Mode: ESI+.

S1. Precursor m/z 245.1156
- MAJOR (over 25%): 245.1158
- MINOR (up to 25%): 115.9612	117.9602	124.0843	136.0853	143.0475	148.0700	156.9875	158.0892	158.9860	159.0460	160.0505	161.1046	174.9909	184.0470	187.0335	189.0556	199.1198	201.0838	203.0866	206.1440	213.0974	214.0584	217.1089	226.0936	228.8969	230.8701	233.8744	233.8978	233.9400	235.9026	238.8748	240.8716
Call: Ion formula probably C15H17O3+. This scan alone may not settle the call. tR 12.6 min.

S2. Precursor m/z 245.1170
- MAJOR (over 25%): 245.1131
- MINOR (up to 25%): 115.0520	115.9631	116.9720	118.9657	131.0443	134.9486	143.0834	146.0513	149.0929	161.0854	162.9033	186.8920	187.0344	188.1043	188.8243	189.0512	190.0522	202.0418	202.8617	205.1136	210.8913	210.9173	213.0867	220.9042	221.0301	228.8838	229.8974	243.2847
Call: Ion formula probably C15H17O3+. This scan alone may not settle the call. tR 12.5 min.

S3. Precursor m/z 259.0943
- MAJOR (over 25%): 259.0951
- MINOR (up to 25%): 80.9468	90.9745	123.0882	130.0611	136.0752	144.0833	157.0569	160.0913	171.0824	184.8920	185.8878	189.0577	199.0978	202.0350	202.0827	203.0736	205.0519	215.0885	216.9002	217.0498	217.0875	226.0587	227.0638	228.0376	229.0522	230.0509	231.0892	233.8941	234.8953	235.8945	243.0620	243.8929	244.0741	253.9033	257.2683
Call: Ion formula C15H15O4+; adduct and structure open. This scan alone may not settle the call. tR 12.5 min.

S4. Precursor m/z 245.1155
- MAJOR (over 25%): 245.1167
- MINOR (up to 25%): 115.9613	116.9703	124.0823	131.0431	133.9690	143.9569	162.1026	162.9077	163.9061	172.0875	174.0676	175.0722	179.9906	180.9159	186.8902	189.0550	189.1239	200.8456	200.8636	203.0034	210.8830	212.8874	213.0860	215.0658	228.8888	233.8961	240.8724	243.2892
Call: Ion formula probably C15H17O3+. This scan alone may not settle the call. tR 12.6 min.

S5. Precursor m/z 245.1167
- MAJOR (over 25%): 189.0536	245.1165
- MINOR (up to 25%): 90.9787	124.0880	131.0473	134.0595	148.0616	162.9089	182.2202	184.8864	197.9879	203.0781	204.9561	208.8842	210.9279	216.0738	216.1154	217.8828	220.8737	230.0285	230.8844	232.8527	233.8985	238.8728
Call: [M+H]+ of C15H16O3; a weak lead is Osthole, COc1ccc2ccc(=O)oc2c1CC=C(C)C or something close to it. tR 12.5 min.

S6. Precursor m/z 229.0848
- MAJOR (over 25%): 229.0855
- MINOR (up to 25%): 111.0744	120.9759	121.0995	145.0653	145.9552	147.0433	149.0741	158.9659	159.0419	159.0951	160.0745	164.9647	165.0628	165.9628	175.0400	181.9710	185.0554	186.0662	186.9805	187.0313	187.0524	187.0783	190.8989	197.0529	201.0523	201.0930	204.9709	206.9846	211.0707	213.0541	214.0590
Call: Ion formula probably C14H13O3+. tR 12.4 min.

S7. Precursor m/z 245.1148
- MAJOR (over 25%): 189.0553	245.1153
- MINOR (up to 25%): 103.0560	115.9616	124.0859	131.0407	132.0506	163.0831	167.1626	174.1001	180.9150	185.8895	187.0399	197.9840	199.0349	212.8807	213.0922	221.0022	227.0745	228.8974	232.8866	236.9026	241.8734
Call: Ion formula probably C15H17O3+. This scan alone may not settle the call. tR 12.5 min.

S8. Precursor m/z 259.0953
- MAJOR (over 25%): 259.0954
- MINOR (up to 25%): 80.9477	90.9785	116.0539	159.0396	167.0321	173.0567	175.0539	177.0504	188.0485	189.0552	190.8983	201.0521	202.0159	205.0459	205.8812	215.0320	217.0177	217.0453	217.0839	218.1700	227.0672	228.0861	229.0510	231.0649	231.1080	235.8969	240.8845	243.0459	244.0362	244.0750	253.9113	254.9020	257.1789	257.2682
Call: Ion formula C15H15O4+; adduct and structure open. This scan alone may not settle the call. tR 12.5 min.

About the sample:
Organism or sample type: Citrus sinensis
MS platform: maXis 4G
Study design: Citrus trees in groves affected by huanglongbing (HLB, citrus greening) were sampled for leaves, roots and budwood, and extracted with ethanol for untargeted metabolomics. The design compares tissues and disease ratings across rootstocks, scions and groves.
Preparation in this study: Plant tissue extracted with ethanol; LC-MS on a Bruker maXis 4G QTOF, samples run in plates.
Material: Budwood
Health: Sick
Genotype: rootstock: Sour Orange
Strain: Parson Brown
Hlb disease rating: 3
Dataset: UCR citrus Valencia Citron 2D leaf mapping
